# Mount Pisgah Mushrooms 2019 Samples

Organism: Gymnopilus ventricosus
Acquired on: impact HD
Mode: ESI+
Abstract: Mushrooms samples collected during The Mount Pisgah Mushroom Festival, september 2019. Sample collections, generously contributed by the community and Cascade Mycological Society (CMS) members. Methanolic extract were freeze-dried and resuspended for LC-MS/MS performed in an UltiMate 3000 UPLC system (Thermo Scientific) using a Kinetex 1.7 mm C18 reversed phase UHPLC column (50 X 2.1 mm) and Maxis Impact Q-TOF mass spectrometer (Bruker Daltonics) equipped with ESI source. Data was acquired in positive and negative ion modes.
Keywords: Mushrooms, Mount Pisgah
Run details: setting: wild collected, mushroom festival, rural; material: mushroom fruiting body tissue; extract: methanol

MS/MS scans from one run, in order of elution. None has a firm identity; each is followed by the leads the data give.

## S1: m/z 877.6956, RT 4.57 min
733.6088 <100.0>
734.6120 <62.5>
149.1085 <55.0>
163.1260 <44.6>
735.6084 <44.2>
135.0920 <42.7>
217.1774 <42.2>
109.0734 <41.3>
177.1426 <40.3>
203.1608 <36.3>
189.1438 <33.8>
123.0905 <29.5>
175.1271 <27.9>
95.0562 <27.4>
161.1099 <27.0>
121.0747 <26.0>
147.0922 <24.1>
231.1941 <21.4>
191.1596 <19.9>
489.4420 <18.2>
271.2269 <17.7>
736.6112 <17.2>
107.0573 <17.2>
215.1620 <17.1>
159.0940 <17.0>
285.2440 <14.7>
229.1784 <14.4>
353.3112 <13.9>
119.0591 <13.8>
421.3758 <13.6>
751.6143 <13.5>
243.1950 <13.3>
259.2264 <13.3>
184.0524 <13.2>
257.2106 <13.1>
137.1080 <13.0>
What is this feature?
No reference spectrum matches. No confident formula. Low-mass fragments fit 137.1080 C8H13N2+, 135.0920 C8H11N2+.

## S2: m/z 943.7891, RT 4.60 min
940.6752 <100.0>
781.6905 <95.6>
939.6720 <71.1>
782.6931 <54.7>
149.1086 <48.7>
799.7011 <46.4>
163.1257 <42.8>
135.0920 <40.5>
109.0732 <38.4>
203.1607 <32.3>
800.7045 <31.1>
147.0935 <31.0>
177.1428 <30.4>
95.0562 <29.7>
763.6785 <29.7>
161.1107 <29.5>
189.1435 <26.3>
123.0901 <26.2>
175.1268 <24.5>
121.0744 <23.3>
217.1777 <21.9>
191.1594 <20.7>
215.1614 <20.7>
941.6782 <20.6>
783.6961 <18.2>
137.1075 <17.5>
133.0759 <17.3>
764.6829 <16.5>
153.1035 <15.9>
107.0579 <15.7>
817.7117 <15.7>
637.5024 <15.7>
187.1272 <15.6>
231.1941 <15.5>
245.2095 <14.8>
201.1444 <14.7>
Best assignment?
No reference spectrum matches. No confident formula. Low-mass fragments fit 137.1075 C8H13N2+, 135.0920 C8H11N2+, 133.0759 C8H9N2+.

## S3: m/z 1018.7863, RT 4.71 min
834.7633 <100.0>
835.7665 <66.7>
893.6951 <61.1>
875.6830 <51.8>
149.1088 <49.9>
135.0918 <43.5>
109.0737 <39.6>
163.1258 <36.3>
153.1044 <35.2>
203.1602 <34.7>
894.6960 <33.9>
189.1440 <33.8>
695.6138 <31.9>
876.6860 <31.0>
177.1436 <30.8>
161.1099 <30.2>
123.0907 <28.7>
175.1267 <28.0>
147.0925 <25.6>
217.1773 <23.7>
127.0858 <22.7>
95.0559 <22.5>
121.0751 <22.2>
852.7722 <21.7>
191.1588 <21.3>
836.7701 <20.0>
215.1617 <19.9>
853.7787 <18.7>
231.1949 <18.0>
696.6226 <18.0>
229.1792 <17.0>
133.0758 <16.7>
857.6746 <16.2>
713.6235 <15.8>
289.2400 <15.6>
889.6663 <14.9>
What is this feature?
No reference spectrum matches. No confident formula. Low-mass fragments fit 135.0918 C8H11N2+, 133.0758 C8H9N2+.

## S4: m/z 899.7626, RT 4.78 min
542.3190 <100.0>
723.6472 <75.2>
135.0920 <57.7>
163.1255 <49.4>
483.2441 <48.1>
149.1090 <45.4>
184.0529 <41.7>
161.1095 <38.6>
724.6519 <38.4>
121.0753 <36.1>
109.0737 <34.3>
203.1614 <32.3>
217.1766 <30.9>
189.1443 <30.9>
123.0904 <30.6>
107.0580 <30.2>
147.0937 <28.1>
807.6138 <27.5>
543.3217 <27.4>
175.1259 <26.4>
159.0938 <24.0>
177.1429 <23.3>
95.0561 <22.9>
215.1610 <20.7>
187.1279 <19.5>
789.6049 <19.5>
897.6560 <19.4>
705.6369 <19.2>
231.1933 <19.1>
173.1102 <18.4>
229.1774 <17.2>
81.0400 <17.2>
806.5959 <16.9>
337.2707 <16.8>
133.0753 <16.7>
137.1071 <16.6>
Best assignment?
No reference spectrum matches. No confident formula. Low-mass fragments fit 137.1071 C8H13N2+, 135.0920 C8H11N2+, 133.0753 C8H9N2+, 121.0753 C7H9N2+.

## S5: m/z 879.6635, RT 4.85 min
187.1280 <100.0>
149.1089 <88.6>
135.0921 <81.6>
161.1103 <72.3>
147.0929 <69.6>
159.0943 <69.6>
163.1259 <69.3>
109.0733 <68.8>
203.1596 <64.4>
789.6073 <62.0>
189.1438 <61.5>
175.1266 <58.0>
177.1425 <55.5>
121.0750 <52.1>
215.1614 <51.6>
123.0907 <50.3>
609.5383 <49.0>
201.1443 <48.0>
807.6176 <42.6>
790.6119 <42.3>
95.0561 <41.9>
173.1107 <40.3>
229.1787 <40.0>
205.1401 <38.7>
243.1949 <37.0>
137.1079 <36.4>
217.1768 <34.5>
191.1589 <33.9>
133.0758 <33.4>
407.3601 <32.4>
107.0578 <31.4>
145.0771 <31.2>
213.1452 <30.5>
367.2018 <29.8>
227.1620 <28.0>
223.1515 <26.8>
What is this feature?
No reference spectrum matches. No confident formula. Low-mass fragments fit 137.1079 C8H13N2+, 135.0921 C8H11N2+, 133.0758 C8H9N2+.

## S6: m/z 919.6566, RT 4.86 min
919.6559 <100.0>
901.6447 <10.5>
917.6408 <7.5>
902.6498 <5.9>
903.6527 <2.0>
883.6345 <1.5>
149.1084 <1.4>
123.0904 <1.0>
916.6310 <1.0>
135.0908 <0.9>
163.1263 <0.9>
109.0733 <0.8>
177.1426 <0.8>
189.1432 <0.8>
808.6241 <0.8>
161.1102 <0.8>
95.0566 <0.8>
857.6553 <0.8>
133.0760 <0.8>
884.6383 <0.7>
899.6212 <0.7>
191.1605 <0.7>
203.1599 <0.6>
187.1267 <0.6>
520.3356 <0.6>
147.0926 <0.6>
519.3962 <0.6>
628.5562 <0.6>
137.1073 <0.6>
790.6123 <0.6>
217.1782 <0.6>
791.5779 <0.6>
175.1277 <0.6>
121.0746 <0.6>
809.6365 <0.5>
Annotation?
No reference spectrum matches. No confident formula. Precursor loses H2O to 901.6447, 2 H2O to 883.6345. Low-mass fragments fit 137.1073 C8H13N2+, 135.0908 C8H11N2+, 133.0760 C8H9N2+.

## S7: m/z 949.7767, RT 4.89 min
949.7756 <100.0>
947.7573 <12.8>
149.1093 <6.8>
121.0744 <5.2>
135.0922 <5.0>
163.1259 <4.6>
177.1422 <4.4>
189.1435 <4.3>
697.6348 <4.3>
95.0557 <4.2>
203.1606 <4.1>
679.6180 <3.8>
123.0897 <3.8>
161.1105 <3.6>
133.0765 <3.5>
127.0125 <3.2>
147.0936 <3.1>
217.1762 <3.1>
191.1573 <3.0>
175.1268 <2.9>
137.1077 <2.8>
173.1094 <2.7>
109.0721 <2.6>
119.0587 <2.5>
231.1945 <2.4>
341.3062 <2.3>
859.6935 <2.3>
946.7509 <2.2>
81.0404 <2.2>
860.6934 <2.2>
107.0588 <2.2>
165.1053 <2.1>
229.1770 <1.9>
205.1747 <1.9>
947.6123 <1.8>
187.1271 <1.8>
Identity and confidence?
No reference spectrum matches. No confident formula. Low-mass fragments fit 137.1077 C8H13N2+, 133.0765 C8H9N2+.

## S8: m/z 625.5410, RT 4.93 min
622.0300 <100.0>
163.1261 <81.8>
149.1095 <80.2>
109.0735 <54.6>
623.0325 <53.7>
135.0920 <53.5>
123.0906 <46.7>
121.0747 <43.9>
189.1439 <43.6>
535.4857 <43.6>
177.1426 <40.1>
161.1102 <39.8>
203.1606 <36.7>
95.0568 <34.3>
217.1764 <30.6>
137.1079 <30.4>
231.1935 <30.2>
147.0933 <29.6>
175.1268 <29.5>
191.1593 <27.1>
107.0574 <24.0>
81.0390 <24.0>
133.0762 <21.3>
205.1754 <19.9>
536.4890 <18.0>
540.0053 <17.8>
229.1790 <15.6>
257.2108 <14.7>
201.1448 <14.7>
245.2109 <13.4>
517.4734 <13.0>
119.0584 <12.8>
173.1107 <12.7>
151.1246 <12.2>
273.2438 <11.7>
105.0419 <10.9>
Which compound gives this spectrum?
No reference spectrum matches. No confident formula. Low-mass fragments fit 137.1079 C8H13N2+, 135.0920 C8H11N2+, 133.0762 C8H9N2+.

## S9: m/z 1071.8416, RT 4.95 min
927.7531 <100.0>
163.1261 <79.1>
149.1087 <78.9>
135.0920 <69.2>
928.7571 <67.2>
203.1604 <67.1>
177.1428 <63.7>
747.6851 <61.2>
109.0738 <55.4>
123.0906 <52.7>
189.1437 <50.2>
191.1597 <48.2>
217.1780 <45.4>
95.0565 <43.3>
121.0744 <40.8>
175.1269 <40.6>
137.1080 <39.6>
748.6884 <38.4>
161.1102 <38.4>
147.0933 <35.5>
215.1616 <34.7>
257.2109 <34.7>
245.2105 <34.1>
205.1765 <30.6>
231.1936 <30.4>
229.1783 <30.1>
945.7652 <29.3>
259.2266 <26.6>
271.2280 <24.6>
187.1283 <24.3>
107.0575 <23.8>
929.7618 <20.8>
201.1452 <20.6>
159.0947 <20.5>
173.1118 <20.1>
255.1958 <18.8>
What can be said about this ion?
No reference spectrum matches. No confident formula. Low-mass fragments fit 137.1080 C8H13N2+, 135.0920 C8H11N2+.

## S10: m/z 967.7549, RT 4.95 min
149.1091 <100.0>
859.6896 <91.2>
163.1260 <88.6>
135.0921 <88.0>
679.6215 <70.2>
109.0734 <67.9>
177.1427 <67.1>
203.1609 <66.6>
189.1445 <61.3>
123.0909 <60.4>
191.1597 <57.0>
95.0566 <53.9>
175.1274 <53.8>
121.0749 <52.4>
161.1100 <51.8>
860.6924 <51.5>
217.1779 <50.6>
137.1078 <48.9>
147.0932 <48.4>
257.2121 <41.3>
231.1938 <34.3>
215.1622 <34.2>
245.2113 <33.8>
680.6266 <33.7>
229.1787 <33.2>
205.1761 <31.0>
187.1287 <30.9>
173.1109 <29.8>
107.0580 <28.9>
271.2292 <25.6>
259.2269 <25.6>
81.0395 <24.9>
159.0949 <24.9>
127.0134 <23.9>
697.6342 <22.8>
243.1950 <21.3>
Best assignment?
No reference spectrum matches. No confident formula. Low-mass fragments fit 137.1078 C8H13N2+, 135.0921 C8H11N2+, 123.0909 C7H11N2+.

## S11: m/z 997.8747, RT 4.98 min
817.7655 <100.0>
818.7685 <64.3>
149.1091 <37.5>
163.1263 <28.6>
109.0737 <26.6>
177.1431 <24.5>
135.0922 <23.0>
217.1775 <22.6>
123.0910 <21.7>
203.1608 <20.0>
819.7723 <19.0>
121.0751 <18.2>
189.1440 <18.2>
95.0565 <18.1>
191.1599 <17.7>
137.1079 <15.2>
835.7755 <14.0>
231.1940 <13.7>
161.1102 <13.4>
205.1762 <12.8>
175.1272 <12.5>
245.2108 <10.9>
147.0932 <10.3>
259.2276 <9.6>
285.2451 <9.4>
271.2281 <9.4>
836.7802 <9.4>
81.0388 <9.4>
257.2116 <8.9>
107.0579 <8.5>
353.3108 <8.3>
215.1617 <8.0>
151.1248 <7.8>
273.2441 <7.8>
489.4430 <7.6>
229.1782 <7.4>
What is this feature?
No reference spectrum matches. No confident formula. Low-mass fragments fit 137.1079 C8H13N2+, 123.0910 C7H11N2+.

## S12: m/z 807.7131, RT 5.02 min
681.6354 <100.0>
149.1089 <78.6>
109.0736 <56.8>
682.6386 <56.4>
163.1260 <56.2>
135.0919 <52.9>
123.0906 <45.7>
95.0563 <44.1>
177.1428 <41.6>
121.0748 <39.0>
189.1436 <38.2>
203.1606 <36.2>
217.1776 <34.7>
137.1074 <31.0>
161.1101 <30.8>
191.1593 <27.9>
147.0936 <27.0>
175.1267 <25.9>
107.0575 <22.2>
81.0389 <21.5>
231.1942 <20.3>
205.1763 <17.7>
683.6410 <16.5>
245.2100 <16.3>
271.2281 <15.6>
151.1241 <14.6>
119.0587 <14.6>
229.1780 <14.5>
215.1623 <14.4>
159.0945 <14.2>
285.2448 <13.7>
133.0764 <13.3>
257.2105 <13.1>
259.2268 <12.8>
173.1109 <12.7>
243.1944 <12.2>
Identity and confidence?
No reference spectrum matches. No confident formula. Low-mass fragments fit 137.1074 C8H13N2+, 135.0919 C8H11N2+, 133.0764 C8H9N2+.

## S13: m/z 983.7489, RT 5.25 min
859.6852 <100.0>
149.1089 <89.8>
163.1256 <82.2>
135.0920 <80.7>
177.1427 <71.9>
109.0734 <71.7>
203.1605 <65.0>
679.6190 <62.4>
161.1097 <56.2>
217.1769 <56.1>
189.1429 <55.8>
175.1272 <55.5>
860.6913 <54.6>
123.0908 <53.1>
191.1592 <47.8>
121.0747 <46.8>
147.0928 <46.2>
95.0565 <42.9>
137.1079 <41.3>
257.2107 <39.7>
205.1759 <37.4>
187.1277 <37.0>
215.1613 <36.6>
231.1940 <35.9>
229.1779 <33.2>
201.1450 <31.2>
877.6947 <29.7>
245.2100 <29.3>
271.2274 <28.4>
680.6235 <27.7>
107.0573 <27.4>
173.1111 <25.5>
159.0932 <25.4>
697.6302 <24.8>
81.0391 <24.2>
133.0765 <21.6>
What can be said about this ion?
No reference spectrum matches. No confident formula. Low-mass fragments fit 137.1079 C8H13N2+, 135.0920 C8H11N2+, 133.0765 C8H9N2+.

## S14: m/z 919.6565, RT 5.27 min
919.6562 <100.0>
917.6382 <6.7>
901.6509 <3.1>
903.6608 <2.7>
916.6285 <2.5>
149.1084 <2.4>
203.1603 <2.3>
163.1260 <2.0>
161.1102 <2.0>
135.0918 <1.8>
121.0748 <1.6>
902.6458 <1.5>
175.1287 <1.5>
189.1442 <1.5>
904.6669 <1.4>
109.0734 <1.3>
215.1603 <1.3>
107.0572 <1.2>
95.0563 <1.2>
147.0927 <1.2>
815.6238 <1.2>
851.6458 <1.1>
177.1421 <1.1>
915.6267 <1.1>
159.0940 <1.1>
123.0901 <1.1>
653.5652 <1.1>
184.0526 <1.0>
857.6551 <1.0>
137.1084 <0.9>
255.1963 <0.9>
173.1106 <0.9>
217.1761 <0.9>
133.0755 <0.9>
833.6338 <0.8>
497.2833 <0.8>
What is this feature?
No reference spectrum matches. No confident formula. Low-mass fragments fit 135.0918 C8H11N2+, 133.0755 C8H9N2+.

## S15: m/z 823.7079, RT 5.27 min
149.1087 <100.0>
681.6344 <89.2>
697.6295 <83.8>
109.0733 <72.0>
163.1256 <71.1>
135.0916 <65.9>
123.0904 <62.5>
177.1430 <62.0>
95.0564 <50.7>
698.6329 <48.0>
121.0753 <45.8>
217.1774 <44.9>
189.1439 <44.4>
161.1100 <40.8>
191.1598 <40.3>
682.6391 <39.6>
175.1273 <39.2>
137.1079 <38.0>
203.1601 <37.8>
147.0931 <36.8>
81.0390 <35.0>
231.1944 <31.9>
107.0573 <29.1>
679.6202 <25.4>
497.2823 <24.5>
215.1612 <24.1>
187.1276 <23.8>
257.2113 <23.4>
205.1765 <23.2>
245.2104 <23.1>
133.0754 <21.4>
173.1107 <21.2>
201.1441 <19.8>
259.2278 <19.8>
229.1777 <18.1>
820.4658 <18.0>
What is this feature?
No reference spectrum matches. No confident formula. Low-mass fragments fit 137.1079 C8H13N2+, 135.0916 C8H11N2+, 133.0754 C8H9N2+, 121.0753 C7H9N2+.

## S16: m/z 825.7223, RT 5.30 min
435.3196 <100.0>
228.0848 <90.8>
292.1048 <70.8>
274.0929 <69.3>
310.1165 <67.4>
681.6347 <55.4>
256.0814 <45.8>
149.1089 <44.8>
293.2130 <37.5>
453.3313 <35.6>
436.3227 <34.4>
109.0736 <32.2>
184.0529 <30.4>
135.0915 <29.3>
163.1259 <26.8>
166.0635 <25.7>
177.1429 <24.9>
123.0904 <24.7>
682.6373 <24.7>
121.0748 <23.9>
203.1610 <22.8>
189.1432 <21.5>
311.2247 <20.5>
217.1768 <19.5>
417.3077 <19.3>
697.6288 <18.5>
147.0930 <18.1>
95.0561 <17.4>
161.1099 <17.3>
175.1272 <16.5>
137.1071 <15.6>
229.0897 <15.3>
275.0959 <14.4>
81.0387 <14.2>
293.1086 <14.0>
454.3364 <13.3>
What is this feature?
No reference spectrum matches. No confident formula. Low-mass fragments fit 137.1071 C8H13N2+, 135.0915 C8H11N2+.
